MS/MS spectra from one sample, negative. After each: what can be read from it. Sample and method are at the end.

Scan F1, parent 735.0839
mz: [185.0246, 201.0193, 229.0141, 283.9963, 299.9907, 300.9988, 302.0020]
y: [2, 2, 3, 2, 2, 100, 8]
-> C34H23O19-; most likely C34H24O19 as [M-H]-. No structure assigned. Class: Tannins. Estimated probability 0.71. CE 27.5.

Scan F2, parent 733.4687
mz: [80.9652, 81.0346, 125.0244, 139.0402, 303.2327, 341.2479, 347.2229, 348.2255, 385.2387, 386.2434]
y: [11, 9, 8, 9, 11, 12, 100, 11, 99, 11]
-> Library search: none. No formula scored well. Small ions: 139.0402 C7H7O3-, 125.0244 C6H5O3-, 81.0346 C5H5O-. CE 27.5.

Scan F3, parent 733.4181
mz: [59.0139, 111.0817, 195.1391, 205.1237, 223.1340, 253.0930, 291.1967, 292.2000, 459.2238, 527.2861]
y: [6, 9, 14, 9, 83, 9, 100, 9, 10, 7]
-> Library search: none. No formula scored well. Small ions: 111.0817 C7H11O-, 59.0139 C2H3O2-. CE 27.5.

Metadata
Source given for the study: Syzygium hancei
Acquired on: Q Exactive
Title: Reference metabolome of Syzygium hancei, several tissues, redundant spectra removed
